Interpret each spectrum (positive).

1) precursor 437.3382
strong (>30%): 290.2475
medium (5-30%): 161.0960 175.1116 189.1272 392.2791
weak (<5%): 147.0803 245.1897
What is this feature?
Ranked ion formulas (unconfirmed): C25H45N2O4+ (score 0.82, explains 100%). The first would be C25H44N2O4 as [M+H]+. Assuming C25H45N2O4+: fragments: 392.2791 C23H38NO4+, 290.2475 C19H32NO+, 245.1897 C17H25O+, 189.1272 C13H17O+, 175.1116 C12H15O+, 161.0960 C11H13O+, 147.0803 C10H11O+. Eluted at 4.6 min.

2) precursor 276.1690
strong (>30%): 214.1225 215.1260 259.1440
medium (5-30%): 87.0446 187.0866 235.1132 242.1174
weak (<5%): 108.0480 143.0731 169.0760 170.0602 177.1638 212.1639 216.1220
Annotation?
Losses from the precursor: NH3 to 259.1440. Fragments with one fitting formula: 87.0446 C4H7O2+. Eluted at 4.6 min.

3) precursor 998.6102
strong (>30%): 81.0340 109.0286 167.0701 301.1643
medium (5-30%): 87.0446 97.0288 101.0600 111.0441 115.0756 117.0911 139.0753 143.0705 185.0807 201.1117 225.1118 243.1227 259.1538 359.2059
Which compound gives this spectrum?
Fragments with one fitting formula: 115.0756 C6H11O2+, 109.0286 C6H5O2+, 101.0600 C5H9O2+, 97.0288 C5H5O2+, 87.0446 C4H7O2+, 81.0340 C5H5O+. Eluted at 4.6 min.

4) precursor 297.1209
strong (>30%): 238.0836 [C13H13NNaO2+] 297.1205 [precursor]
medium (5-30%): 212.0599 213.0628 [C10H10N2NaO2+]
weak (<5%): 90.9772 153.1020 232.9280 250.9380 279.1102 [C15H16N2NaO2+]
Annotation?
Ion C15H18N2NaO3+, likely [M+Na]+ of C15H18N2O3; structure open. This ion alone may not settle the call. Eluted at 4.6 min.

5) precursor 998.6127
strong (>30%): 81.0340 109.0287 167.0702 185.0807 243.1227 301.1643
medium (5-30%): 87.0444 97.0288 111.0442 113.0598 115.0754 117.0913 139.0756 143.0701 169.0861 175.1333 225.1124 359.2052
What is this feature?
Fragments with one fitting formula: 117.0913 C6H13O2+, 109.0287 C6H5O2+, 97.0288 C5H5O2+, 87.0444 C4H7O2+, 81.0340 C5H5O+. Eluted at 4.6 min.

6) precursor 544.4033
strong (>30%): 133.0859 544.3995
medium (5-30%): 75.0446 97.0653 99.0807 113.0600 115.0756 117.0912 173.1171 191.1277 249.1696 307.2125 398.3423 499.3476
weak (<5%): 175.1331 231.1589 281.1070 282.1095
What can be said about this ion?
Losses from the precursor: C2H7N to 499.3476. Fragments with one fitting formula: 113.0600 C6H9O2+, 99.0807 C6H11O+, 97.0653 C6H9O+, 75.0446 C3H7O2+. Eluted at 4.6 min.

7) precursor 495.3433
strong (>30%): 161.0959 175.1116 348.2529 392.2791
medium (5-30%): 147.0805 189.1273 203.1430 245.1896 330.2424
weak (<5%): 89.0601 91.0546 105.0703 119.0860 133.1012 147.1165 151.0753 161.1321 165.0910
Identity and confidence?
Ranked ion formulas (unconfirmed): C27H47N2O6+ (score 0.45, explains 98%); C25H52O7P+ (score 0.24, explains 96%). Eluted at 4.7 min.

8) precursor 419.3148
strong (>30%): 85.1017 [C6H13+] 149.0233 [C8H5O3+]
medium (5-30%): 358.2547
weak (<5%): 122.0713 125.0959 127.1480 167.0338 175.1113 177.0539
Which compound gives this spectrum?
Ion C26H43O4+, likely [M+H]+ of C26H42O4; structure open. Eluted at 4.7 min.
Ranked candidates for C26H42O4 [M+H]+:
Diisononyl phthalate, CC(C)CCCCCCOC(=O)c1ccccc1C(=O)OCCCCCCC(C)C (0.30)
Bis(3,5,5-trimethylhexyl) phthalate, CC(CCOC(=O)c1ccccc1C(=O)OCCC(C)CC(C)(C)C)CC(C)(C)C (0.06)
Dinonyl phthalate, CCCCCCCCCOC(=O)c1ccccc1C(=O)OCCCCCCCCC (0.05)
none of these (0.59)

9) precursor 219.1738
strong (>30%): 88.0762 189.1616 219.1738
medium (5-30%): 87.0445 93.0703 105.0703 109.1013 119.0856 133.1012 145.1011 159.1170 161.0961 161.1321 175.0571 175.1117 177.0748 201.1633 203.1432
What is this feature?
Losses from the precursor: H2O to 201.1633. Fragments with one fitting formula: 161.1321 C12H17+, 159.1170 C12H15+, 145.1011 C11H13+, 133.1012 C10H13+, 119.0856 C9H11+, 109.1013 C8H13+, 105.0703 C8H9+, 93.0703 C7H9+. Eluted at 4.7 min.

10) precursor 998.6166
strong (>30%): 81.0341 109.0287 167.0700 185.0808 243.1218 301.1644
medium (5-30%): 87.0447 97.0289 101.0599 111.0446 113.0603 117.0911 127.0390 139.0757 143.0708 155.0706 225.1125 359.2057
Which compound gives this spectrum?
Fragments with one fitting formula: 143.0708 C7H11O3+, 113.0603 C6H9O2+, 111.0446 C6H7O2+, 109.0287 C6H5O2+, 101.0599 C5H9O2+, 97.0289 C5H5O2+, 87.0447 C4H7O2+, 81.0341 C5H5O+. Eluted at 4.7 min.

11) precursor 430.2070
strong (>30%): 87.0445 [C4H7O2+] 149.0233 [C8H5O3+]
medium (5-30%): 89.0602 [C4H9O2+] 131.0703 [C6H11O3+] 237.0753 [C12H13O5+] 279.0859 430.2076 [precursor]
weak (<5%): 271.2053
What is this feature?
Ion C20H32NO9+, likely [M+NH4]+ of C20H28O9; structure open. Eluted at 4.7 min.

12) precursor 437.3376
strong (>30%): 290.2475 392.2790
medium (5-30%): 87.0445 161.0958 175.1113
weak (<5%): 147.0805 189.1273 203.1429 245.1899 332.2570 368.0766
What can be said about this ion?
Losses from the precursor: C2H7N to 392.2790. Ranked ion formulas (unconfirmed): C25H45N2O4+ (score 0.73, explains 89%). The first would be C25H44N2O4 as [M+H]+. Assuming C25H45N2O4+: peaks explained: 392.2790 C23H38NO4+, 290.2475 C19H32NO+, 245.1899 C17H25O+, 189.1273 C13H17O+, 175.1113 C12H15O+, 161.0958 C11H13O+, 87.0445 C4H7O2+. Eluted at 4.8 min.

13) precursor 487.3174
strong (>30%): 175.1117 [C12H15O+] 392.2793 [C23H38NO4+]
medium (5-30%): 147.0804 [C10H11O+] 161.0959 [C11H13O+] 189.1273 [C13H17O+] 245.1905 [C17H25O+] 355.1805
weak (<5%): 151.0752 203.1431 340.2272 487.3183 [precursor]
Annotation?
Best ion formula, uncertain: C28H43N2O5+. Eluted at 4.8 min.

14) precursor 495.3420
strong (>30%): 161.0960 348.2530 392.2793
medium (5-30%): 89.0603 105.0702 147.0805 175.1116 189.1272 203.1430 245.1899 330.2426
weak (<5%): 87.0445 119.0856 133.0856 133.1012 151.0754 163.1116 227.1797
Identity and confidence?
Fragments with one fitting formula: 105.0702 C8H9+, 89.0603 C4H9O2+. Ranked ion formulas (unconfirmed): C27H47N2O6+ (score 0.35, explains 100%). Eluted at 4.8 min.

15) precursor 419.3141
strong (>30%): 85.1017 [C6H13+] 149.0233 [C8H5O3+] 358.2548
medium (5-30%): 122.0715 161.0961 [C11H13O+] 355.1422
weak (<5%): 127.1481 167.0340 [C8H7O4+] 175.1120 189.1273 205.0860 245.1900 290.2472 319.1213 337.1335
What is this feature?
Ion C26H43O4+, likely [M+H]+ of C26H42O4; structure open. Class: Benzene and substituted derivatives. Eluted at 4.8 min.
Ranked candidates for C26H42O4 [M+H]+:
Diisononyl phthalate, CC(C)CCCCCCOC(=O)c1ccccc1C(=O)OCCCCCCC(C)C (0.07)
Octyl decyl phthalate, CCCCCCCCCCOC(=O)c1ccccc1C(=O)OCCCCCCCC (0.03)
none of these (0.90)

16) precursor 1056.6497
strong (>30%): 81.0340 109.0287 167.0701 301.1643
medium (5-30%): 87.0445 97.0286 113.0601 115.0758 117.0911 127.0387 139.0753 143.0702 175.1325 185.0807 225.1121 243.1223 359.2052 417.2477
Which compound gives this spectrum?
Fragments with one fitting formula: 115.0758 C6H11O2+, 113.0601 C6H9O2+, 109.0287 C6H5O2+, 97.0286 C5H5O2+, 87.0445 C4H7O2+, 81.0340 C5H5O+. Eluted at 4.8 min.

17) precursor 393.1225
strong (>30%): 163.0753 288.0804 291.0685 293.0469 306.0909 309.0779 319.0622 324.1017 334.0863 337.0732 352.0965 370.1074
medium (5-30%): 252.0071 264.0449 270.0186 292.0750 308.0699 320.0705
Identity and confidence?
Ranked ion formulas (unconfirmed): C17H21N4O5S+ (score 0.50, explains 94%); C25H17N2O3+ (score 0.14, explains 90%). The first would be C17H20N4O5S as [M+H]+. Assuming C17H21N4O5S+: peaks explained: 352.0965 C15H18N3O5S+, 334.0863 C15H16N3O4S+, 324.1017 C14H18N3O4S+, 320.0705 C14H14N3O4S+, 308.0699 C13H14N3O4S+, 306.0909 C14H16N3O3S+, 292.0750 C13H14N3O3S+, 291.0685 C15H15O4S+, 288.0804 C14H14N3O2S+, 270.0186 C9H8N3O5S+, 264.0449 C11H10N3O3S+, 252.0071 C9H6N3O4S+, 163.0753 C10H11O2+. Eluted at 4.8 min.

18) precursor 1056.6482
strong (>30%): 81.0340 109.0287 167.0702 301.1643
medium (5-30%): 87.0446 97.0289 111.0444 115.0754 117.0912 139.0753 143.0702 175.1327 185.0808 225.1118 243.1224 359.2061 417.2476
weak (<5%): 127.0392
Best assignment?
Fragments with one fitting formula: 111.0444 C6H7O2+, 109.0287 C6H5O2+, 97.0289 C5H5O2+, 87.0446 C4H7O2+, 81.0340 C5H5O+. Eluted at 4.8 min.

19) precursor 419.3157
strong (>30%): 85.1017 [C6H13+] 149.0233 [C8H5O3+]
medium (5-30%): 337.1312 355.1423 358.2545
weak (<5%): 125.0962 127.1482 167.0338 419.3108
Annotation?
Ion C26H43O4+, likely [M+H]+ of C26H42O4; structure open. Class: Benzene and substituted derivatives. Eluted at 4.9 min.
Ranked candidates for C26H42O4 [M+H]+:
Diisononyl phthalate, CC(C)CCCCCCOC(=O)c1ccccc1C(=O)OCCCCCCC(C)C (0.30)
Bis(3,5,5-trimethylhexyl) phthalate, CC(CCOC(=O)c1ccccc1C(=O)OCCC(C)CC(C)(C)C)CC(C)(C)C (0.06)
Dinonyl phthalate, CCCCCCCCCOC(=O)c1ccccc1C(=O)OCCCCCCCCC (0.05)
none of these (0.59)

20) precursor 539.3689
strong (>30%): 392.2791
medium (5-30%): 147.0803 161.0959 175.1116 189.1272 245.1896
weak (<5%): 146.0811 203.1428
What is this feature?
Ranked ion formulas (unconfirmed): C29H51N2O7+ (score 0.48, explains 100%). Eluted at 4.9 min.

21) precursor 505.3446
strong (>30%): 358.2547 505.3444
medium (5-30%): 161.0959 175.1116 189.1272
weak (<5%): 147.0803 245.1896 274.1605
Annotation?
Ranked ion formulas (unconfirmed): C32H45N2O3+ (score 0.08, explains 100%). Eluted at 5.0 min.

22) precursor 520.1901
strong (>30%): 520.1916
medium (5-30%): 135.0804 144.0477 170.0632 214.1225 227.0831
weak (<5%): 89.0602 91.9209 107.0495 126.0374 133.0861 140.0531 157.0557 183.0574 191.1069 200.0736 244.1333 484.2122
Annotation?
Losses from the precursor: HCl to 484.2122. Fragments with one fitting formula: 107.0495 C7H7O+, 89.0602 C4H9O2+. Ranked ion formulas (unconfirmed): C28H30N3O5S+ (score 0.08, explains 89%). Eluted at 5.0 min.

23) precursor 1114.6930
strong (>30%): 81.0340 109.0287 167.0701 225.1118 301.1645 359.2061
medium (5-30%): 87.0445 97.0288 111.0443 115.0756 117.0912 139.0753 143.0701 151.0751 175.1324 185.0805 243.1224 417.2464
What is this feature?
Fragments with one fitting formula: 109.0287 C6H5O2+, 97.0288 C5H5O2+, 87.0445 C4H7O2+, 81.0340 C5H5O+. Eluted at 5.0 min.

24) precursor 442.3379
strong (>30%): 117.0912 [C6H13O2+] 175.1327 [C9H19O3+]
medium (5-30%): 115.0756 [C6H11O2+] 233.1746 [C12H25O4+] 425.3103 [C21H45O8+]
weak (<5%): 99.0807 [C6H11O+] 101.0965 251.1853 [C12H27O5+] 291.2164
Best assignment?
[M+NH4]+ of C21H44O8, probably PPG (7), CC(O)COC(C)COC(C)COC(C)COC(C)COC(C)COC(C)CO. Eluted at 5.0 min.
Ranked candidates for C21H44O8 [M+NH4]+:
PPG (7), CC(O)COC(C)COC(C)COC(C)COC(C)COC(C)COC(C)CO (0.76)
CC(O)COCC(C)OCC(C)OCC(C)OCC(C)OCC(C)OCC(C)O (0.04)
none of these (0.20)

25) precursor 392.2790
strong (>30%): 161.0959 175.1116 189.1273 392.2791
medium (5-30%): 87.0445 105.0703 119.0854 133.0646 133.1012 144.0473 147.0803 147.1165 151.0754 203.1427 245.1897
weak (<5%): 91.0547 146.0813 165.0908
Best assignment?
Ranked ion formulas (unconfirmed): C23H38NO4+ (score 0.89, explains 94%). Assuming C23H38NO4+: main product ions: 245.1897 C17H25O+, 203.1427 C14H19O+, 189.1273 C13H17O+, 175.1116 C12H15O+, 165.0908 C10H13O2+, 161.0959 C11H13O+, 151.0754 C9H11O2+, 147.1165 C11H15+, 147.0803 C10H11O+, 146.0813 C6H12NO3+, 133.1012 C10H13+, 133.0646 C9H9O+, 119.0854 C9H11+, 105.0703 C8H9+, 91.0547 C7H7+, 87.0445 C4H7O2+. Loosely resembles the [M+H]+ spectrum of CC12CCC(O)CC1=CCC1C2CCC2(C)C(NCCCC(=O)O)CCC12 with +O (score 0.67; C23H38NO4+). Eluted at 5.0 min.

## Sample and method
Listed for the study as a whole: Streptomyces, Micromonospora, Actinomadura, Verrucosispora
Acquired on: Q Exactive
Study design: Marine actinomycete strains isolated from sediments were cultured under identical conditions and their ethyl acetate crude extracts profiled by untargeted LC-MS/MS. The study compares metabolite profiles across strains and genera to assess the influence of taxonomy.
Sample: time: 7 days; medium: medium A1; material: bacterial culture crude extract; strain: PTE-023; extract: ethyl acetate; method: Q Exactive, C18, positive mode
Dataset: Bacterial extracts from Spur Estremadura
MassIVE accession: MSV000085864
